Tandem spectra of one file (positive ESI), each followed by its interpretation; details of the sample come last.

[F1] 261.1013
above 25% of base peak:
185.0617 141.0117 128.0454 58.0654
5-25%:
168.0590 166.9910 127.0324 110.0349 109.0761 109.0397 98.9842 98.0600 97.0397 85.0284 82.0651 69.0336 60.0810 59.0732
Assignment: By mass alone: 110.0349 C4H4N3O+, 109.0761 C6H9N2+, 109.0397 C5H5N2O+, 98.0600 C5H8NO+, 97.0397 C4H5N2O+, 85.0284 C4H5O2+, 82.0651 C5H8N+, 69.0336 C4H5O+, 60.0810 C3H10N+, 58.0654 C3H8N+. Candidate ion formulas, none certain: C9H17N4O3S+ (score 0.43, explains 92%). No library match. It comes off at 10.5 min.

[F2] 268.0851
above 25% of base peak:
127.0324 98.9842 88.0216 [C3H6NS+] 84.0444 [C4H6NO+]
5-25%:
136.0618 134.0269 [C4H8NO2S+] 128.9535 126.0246 124.0757 [C7H10NO+] 112.1121 [C7H14N+] 100.0215 [C4H6NS+] 96.0444 [C5H6NO+] 85.0396 84.0808 [C5H10N+] 69.0574 68.0496 [C4H6N+] 60.0810 [C3H10N+] 56.0498 [C3H6N+]
Assignment: Likely S-Ribosyl-homocysteine, NC(CCSCC1OC(O)C(O)C1O)C(=O)O or a close isomer (C9H17NO6S, [M+H]+). It comes off at 10.6 min.
Ranked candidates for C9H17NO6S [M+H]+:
S-Ribosyl-homocysteine, NC(CCSCC1OC(O)C(O)C1O)C(=O)O (0.71)
something else (0.29)

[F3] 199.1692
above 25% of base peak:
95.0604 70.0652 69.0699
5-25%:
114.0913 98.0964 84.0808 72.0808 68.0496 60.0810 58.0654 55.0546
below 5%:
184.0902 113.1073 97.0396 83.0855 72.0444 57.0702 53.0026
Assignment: By mass alone: 69.0699 C5H9+, 55.0546 C4H7+. No confident formula. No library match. It comes off at 10.6 min.

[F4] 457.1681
above 25% of base peak:
184.0902 [C8H14N3S+] 127.0323 [C5H7N2S+] 113.1072 [C6H13N2+]
5-25%:
185.0993 126.0245 [C5H6N2S+•] 125.0167 [C5H5N2S+] 98.0059 [C4H4NS+] 67.0417 60.0810 [C3H10N+] 59.0732 58.0654 [C3H8N+]
below 5%:
153.0116 114.1106 100.0215 99.0136 81.0448 69.0573 68.0496
Assignment: Best ion formula, uncertain: C18H29N6O4S2+. It comes off at 10.6 min.
Ranked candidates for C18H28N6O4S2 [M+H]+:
CN(C)C(Cc1ncn(C)c1SSc1c(CC(C(=O)O)N(C)C)ncn1C)C(=O)O (0.21)
something else (0.79)

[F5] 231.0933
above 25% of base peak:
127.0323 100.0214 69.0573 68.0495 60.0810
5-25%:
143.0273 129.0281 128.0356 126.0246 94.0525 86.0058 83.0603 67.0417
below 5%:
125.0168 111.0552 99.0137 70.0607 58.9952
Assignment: By mass alone: 68.0495 C4H6N+. No confident formula. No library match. It comes off at 10.6 min.

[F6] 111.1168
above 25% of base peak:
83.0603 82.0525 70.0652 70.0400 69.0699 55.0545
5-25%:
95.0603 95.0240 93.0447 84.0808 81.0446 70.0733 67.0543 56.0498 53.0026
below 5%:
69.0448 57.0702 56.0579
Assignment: Precursor loses C3H6 to 69.0699, C4H8 to 55.0545. By mass alone: 69.0699 C5H9+, 67.0543 C5H7+, 55.0545 C4H7+. No confident formula. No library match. It comes off at 10.6 min.

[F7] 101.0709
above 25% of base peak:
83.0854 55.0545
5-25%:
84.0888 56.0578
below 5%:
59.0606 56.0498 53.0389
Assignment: Best ion formula, uncertain: C4H9N2O+. It comes off at 10.6 min.

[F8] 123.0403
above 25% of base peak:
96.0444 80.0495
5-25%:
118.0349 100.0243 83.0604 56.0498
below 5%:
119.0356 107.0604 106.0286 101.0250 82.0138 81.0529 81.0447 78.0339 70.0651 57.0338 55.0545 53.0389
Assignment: By mass alone: 56.0498 C3H6N+. No confident formula. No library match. It comes off at 10.6 min.

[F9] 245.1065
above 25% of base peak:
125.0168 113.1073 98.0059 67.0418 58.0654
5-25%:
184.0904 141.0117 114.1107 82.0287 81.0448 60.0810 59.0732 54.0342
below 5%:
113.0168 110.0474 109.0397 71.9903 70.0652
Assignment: Candidate ion formulas, none certain: C9H17N4O2S+ (score 0.52, explains 94%). Top candidate: [M+H]+ of C9H16N4O2S. Assuming C9H17N4O2S+: peaks explained: 184.0904 C8H14N3S+, 141.0117 C5H5N2OS+, 125.0168 C5H5N2S+, 113.1073 C6H13N2+, 109.0397 C5H5N2O+, 98.0059 C4H4NS+, 82.0287 C4H4NO+, 81.0448 C4H5N2+, 70.0652 C4H8N+, 60.0810 C3H10N+, 58.0654 C3H8N+, 54.0342 C3H4N+. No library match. It comes off at 10.6 min.

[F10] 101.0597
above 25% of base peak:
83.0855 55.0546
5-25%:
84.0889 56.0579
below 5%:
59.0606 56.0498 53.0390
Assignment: Likely formula C5H8O2 ([M+H]+, ion C5H9O2+). It comes off at 10.6 min.

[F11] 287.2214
above 25% of base peak:
136.0506 108.0556 69.0700 [C5H9+]
5-25%:
127.0324 70.0733 55.0546 [C4H7+]
below 5%:
154.0610 137.0540 111.1169 109.0591 83.0855 81.0447 70.0652 69.0335 57.0702 57.0338 55.0182 53.0026 [C3HO+]
Assignment: Tentatively 2,2,4-Trimethyl-1,3-pentadienol diisobutyrate, CC(C)C(=O)OCC(C)(C)C(OC(=O)C(C)C)C(C)C (C16H30O4, [M+H]+). Class: Carboxylic acids and derivatives. It comes off at 10.6 min.
Ranked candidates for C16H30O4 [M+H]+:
2,2,4-Trimethyl-1,3-pentadienol diisobutyrate, CC(C)C(=O)OCC(C)(C)C(OC(=O)C(C)C)C(C)C (0.64)
2,4,4-trimethylpentane-1,3-diyl bis(2-methylpropanoate), CC(C)C(=O)OCC(C)C(OC(=O)C(C)C)C(C)(C)C (0.04)
something else (0.32)

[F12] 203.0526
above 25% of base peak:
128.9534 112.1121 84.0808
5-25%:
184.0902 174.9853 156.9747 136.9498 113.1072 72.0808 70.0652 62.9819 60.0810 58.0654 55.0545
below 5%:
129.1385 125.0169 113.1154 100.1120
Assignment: No confident formula. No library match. It comes off at 10.6 min.

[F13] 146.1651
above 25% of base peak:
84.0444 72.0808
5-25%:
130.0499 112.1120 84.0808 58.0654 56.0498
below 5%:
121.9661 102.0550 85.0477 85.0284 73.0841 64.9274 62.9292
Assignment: The ion is C7H20N3+. Some main peaks are unassigned, so the spectrum may be mixed. It comes off at 10.6 min.

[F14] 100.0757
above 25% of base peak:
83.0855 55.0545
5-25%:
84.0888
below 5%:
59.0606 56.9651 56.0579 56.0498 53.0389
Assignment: The ion is C5H10NO+. Some main peaks are unassigned, so the spectrum may be mixed. It comes off at 10.7 min.

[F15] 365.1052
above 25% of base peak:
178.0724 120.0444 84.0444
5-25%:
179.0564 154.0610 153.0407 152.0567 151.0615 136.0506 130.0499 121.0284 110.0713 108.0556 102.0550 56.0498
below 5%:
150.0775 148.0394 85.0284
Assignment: By mass alone: 154.0610 C6H8N3O2+, 151.0615 C6H7N4O+, 130.0499 C5H8NO3+, 110.0713 C5H8N3+, 108.0556 C5H6N3+, 102.0550 C4H8NO2+, 84.0444 C4H6NO+, 56.0498 C3H6N+. Commonly read as 84.0444 (glutamate or glutamine fragment), though other structures fit. Candidate ion formulas, none certain: C10H17N6O9+ (score 0.11, explains 97%). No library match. It comes off at 10.7 min.

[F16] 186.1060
above 25% of base peak:
127.0325 [C5H7N2S+ loss of C3H9N]
5-25%:
128.9535 128.0358 100.0216 [C4H6NS+ loss of C4H10N2] 98.9842 88.0216 [C3H6NS+ loss of C5H10N2] 84.0444 83.0856 [C6H11+] 70.0652 [C4H8N+] 69.0574 68.0496 [C4H6N+] 67.0418 60.0811 [C3H10N+] 55.0546 [C4H7+]
below 5%:
125.1075 [C7H13N2+ loss of CH3NS] 86.0060 [C3H4NS+] 67.0544 [C5H7+] 56.0498
Assignment: Best ion formula, uncertain: C8H16N3S+. Possibly formed in the source. It comes off at 10.7 min.

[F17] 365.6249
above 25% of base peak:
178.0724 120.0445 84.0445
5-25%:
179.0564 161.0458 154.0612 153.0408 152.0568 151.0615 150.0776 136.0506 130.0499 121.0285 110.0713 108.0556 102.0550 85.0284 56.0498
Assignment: By mass alone: 154.0612 C6H8N3O2+, 151.0615 C6H7N4O+, 150.0776 C6H8N5+, 130.0499 C5H8NO3+, 110.0713 C5H8N3+, 108.0556 C5H6N3+, 102.0550 C4H8NO2+, 85.0284 C4H5O2+, 84.0445 C4H6NO+, 56.0498 C3H6N+. Commonly read as 84.0445 (glutamate or glutamine fragment), though other structures fit. No confident formula. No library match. It comes off at 10.7 min.

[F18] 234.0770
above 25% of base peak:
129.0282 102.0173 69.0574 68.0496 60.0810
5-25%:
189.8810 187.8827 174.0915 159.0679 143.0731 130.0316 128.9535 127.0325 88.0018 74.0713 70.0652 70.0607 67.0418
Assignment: The ion is C7H17NNaO4S+. Another ion of the same compound would help confirm this. It comes off at 10.7 min.

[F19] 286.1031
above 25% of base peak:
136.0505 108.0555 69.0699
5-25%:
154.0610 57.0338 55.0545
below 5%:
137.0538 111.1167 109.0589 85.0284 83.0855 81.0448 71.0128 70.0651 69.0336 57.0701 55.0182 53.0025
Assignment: Candidate ion formulas, none certain: C11H16N3O6+ (score 0.77, explains 94%). Top candidate: [M+H]+ of C11H15N3O6. Assuming C11H16N3O6+: fragment formulas: 154.0610 C6H8N3O2+, 136.0505 C6H6N3O+, 108.0555 C5H6N3+, 81.0448 C4H5N2+, 69.0699 C5H9+, 57.0338 C3H5O+, 55.0545 C4H7+. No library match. It comes off at 10.7 min.

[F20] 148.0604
above 25% of base peak:
84.0443 [C4H6NO+ loss of CH2O2 + H2O] 72.0807
5-25%:
112.1120 85.0477 84.0807 73.0841 64.9273 58.0654 [C3H8N+ loss of C2H2O4] 56.0498 [C3H6N+ loss of C2H4O4]
below 5%:
130.0498 [C5H8NO3+ loss of H2O] 123.9643 113.1153 102.0549 85.0841 85.0283 75.0917 65.0387
Assignment: [M+H]+ of C5H9NO4; a weak lead is glutamic acid, NC(CCC(=O)O)C(=O)O or something close to it. Class: Carboxylic acids and derivatives. It comes off at 10.8 min.
Ranked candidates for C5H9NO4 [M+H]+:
glutamic acid, NC(CCC(=O)O)C(=O)O (0.37)
4-amino-4-formyloxybutanoic acid, NC(CCC(=O)O)OC=O (0.05)
4,5-dihydroxypyrrolidine-2-carboxylic acid, O=C(O)C1CC(O)C(O)N1 (0.03)
something else (0.55)

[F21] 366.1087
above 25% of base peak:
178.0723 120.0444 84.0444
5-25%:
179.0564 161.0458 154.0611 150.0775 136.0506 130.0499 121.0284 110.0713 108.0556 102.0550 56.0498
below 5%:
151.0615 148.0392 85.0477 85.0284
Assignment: By mass alone: 154.0611 C6H8N3O2+, 150.0775 C6H8N5+, 130.0499 C5H8NO3+, 110.0713 C5H8N3+, 108.0556 C5H6N3+, 102.0550 C4H8NO2+, 84.0444 C4H6NO+, 56.0498 C3H6N+. Commonly read as 84.0444 (glutamate or glutamine fragment), though other structures fit. No confident formula. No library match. It comes off at 10.8 min.

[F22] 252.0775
above 25% of base peak:
178.0409 [C6H9N3NaS+ loss of C3H6O2] 170.0746 [C7H12N3S+ loss of C2H3NaO2]
5-25%:
179.0445 165.0093 [C5H6N2NaOS+ loss of C4H9NO] 127.0323 [C5H7N2S+] 110.0713 [C5H8N3+] 98.9842 84.0808 [C5H10N+] 72.0808 [C4H10N+]
below 5%:
248.9408 180.0365 136.0619 96.0808 93.0448 83.0604 [C4H7N2+] 70.0651 [C4H8N+] 60.0811 59.0494 [C3H7O+]
Assignment: Tentatively Ergothioneine, C[N+](C)(C)C(Cc1cnc([S-])[nH]1)C(=O)O (C9H15N3O2S, [M+Na]+). Class: Carboxylic acids and derivatives. Another ion of the same compound would help confirm this. It comes off at 10.8 min.

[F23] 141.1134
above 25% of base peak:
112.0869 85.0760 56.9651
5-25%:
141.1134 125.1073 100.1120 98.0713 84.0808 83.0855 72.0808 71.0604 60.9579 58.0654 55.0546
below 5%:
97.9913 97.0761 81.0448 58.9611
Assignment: The ion is C6H13N4+. It comes off at 10.8 min.

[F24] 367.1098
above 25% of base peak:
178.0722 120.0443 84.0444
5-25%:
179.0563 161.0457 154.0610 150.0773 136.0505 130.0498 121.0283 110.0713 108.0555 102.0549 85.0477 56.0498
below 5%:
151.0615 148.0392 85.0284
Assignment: By mass alone: 154.0610 C6H8N3O2+, 150.0773 C6H8N5+, 130.0498 C5H8NO3+, 110.0713 C5H8N3+, 108.0555 C5H6N3+, 102.0549 C4H8NO2+, 84.0444 C4H6NO+, 56.0498 C3H6N+. Commonly read as 84.0444 (glutamate or glutamine fragment), though other structures fit. No confident formula. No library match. It comes off at 10.8 min.

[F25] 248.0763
above 25% of base peak:
138.0549 [C7H8NO2+] 84.0444 [C4H6NO+]
5-25%:
136.0618 130.0499 [C5H8NO3+] 102.0550 [C4H8NO2+] 101.0233 [C4H5O3+] 85.0284 [C4H5O2+] 84.0808 [C5H10N+] 73.0284 [C3H5O2+] 56.0498 [C3H6N+] 55.0182 [C3H3O+]
below 5%:
139.0584 110.0600 100.0393 96.0445 85.0477 70.0652 67.0543
Assignment: Tentatively N(2)-Succinylglutamate, O=C(O)CCC(=O)NC(CCC(=O)O)C(=O)O (C9H13NO7, [M+H]+). Class: Carboxylic acids and derivatives. It comes off at 10.9 min.
Ranked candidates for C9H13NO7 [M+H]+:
N(2)-Succinylglutamate, O=C(O)CCC(=O)NC(CCC(=O)O)C(=O)O (0.59)
something else (0.41)

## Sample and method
Source: Escherichia coli
MS platform: Exactive (Thermo Scientific)
Data set: MetaboLights MTBLS464 - GNPS Untargeted Metabolomics To Ascertain Antibiotic Modes of Action
Repository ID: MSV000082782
